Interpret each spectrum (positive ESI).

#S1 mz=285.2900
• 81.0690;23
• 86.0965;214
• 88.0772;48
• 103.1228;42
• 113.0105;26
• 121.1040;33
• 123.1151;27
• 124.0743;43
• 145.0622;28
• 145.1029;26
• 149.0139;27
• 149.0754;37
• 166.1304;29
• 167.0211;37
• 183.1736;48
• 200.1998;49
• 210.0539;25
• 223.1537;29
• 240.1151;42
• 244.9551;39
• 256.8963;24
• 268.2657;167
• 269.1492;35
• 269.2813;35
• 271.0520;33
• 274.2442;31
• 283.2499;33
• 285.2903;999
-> Ion C17H37N2O+, likely [M+H]+ of C17H36N2O; structure open. Eluted at 292 s.

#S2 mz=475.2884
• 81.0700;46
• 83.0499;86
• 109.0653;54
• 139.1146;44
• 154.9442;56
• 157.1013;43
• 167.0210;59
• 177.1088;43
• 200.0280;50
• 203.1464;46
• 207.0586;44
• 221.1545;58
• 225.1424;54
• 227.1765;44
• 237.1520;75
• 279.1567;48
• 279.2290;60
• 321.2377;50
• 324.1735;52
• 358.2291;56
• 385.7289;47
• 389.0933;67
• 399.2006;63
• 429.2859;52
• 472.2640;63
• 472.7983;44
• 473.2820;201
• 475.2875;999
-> Ion formula probably C28H43O4S+. This scan alone may not settle the call. Eluted at 280 s.

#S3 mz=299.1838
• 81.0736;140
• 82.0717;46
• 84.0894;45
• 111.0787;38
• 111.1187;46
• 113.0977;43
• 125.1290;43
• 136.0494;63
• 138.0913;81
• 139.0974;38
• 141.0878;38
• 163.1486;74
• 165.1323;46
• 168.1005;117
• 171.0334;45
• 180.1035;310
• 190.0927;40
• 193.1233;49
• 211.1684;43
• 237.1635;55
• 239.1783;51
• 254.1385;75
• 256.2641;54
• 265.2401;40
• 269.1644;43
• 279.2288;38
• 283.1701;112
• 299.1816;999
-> Fragments with one fitting formula: 163.1486 C12H19+, 138.0913 C8H12NO+. No confident formula. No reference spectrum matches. Eluted at 289 s.

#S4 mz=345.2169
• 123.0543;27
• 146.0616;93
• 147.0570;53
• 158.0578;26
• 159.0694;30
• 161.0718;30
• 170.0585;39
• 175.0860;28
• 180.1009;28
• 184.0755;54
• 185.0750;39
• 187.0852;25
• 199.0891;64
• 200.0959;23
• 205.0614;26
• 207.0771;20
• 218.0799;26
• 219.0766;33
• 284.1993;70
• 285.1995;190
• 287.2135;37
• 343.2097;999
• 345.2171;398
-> Ion formula probably C20H29N2O3+. This scan alone may not settle the call. Some main peaks are unassigned, so the spectrum may be mixed. Eluted at 289 s.

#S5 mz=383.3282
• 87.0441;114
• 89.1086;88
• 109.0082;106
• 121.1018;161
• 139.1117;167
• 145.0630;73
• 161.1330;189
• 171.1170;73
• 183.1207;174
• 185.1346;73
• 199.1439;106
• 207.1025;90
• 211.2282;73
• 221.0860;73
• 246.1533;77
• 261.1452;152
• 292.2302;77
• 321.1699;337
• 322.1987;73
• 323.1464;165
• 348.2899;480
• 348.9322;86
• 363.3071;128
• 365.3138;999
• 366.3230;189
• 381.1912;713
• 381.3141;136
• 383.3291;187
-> Ion formula probably C22H43N2O3+. This scan alone may not settle the call. Eluted at 281 s.

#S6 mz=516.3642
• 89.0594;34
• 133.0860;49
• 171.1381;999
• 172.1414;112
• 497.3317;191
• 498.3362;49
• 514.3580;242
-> Fragments with one fitting formula: 171.1381 C10H19O2+. Candidate ion formulas, none certain: C26H50N3O7+ (score 0.18, explains 45%). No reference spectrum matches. Eluted at 297 s.

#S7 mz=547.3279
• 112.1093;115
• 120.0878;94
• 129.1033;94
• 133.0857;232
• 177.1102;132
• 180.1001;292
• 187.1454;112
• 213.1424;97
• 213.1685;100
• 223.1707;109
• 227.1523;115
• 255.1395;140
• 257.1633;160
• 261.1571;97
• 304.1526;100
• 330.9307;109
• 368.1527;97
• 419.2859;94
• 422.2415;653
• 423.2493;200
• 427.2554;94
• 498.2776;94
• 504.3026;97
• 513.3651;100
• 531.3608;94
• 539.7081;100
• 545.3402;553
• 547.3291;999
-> Ion formula probably C32H43N4O4+. This scan alone may not settle the call. Eluted at 282 s.

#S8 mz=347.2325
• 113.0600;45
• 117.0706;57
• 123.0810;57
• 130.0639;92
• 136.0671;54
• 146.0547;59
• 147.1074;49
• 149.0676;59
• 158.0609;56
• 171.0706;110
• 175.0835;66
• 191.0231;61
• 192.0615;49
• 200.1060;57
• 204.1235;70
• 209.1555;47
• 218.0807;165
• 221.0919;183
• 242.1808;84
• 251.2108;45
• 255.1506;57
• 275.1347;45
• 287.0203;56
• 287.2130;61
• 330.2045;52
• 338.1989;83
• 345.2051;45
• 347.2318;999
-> Ion formula probably C20H31N2O3+. Eluted at 287 s.

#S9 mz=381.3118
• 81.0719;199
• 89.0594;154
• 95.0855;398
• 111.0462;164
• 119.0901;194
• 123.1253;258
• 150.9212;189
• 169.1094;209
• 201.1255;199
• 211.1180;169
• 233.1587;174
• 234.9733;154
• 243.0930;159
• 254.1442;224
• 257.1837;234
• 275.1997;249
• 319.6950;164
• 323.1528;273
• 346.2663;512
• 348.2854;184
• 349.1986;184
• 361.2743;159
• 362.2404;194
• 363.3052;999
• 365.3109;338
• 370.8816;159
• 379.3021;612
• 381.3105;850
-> Ion formula probably C22H41N2O3+. This scan alone may not settle the call. Eluted at 283 s.

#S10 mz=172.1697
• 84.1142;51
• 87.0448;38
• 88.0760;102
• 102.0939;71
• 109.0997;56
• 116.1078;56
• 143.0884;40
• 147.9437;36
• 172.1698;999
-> Composition C10H22NO+; not identified further. This scan alone may not settle the call. Eluted at 288 s.

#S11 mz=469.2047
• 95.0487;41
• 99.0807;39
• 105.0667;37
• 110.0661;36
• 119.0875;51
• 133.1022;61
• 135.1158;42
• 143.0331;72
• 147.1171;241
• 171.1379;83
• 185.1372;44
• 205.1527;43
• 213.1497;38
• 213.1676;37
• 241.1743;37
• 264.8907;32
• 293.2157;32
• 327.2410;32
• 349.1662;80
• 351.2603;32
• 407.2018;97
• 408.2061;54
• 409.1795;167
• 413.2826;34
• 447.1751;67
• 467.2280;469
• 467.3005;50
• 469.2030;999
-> Ion formula probably C21H34NaO10+. Eluted at 294 s.

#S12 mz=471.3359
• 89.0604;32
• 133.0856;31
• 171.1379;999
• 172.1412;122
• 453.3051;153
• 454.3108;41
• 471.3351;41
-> Fragments with one fitting formula: 171.1379 C10H19O2+. Candidate ion formulas, none certain: C24H47N4O3S+ (score 0.50, explains 54%). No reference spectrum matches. Eluted at 296 s.

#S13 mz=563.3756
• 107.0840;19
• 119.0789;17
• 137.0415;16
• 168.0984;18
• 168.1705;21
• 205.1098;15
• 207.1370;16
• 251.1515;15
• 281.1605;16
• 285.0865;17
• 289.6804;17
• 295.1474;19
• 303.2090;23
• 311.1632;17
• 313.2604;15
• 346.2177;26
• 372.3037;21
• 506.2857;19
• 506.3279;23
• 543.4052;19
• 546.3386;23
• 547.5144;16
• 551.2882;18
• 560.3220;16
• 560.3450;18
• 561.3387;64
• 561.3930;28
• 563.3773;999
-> Composition C27H56NaO10+; not identified further. Another ion of the same compound would help confirm this. Eluted at 282 s.

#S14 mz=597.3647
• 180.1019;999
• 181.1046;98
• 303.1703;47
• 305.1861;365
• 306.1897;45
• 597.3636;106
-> [M+H]+ of C33H48N4O6, probably Stercobilinogen, CCC1C(=O)NC(Cc2[nH]c(Cc3[nH]c(CC4NC(=O)C(C)C4CC)c(C)c3CCC(=O)O)c(CCC(=O)O)c2C)C1C. Eluted at 288 s.
Fragment ions: m/z 597.3636 precursor | m/z 305.1861 C17H25N2O3+ | m/z 303.1703 C17H23N2O3+ | m/z 180.1019 C10H14NO2+
Structure candidates for C33H48N4O6 [M+H]+, most likely first: 0.72 Stercobilinogen, CCC1C(=O)NC(Cc2[nH]c(Cc3[nH]c(CC4NC(=O)C(C)C4CC)c(C)c3CCC(=O)O)c(CCC(=O)O)c2C)C1C | 0.28 something else

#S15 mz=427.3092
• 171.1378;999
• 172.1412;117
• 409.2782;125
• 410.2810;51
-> Fragments with one fitting formula: 171.1378 C10H19O2+. Candidate ion formulas, none certain: C22H43N4O2S+ (score 0.18, explains 46%). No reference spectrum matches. Eluted at 294 s.

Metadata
Organism: Homo sapiens
Acquired on: maXis
Preparation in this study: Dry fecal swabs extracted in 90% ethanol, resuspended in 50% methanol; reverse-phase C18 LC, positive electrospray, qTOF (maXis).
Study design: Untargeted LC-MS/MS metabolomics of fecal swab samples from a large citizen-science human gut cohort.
Material: feces
Extract: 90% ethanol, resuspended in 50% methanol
Clinical group: unhealthy (not otherwise specified)
Data set: AmericanGut3K dataset
Keywords: Fecal
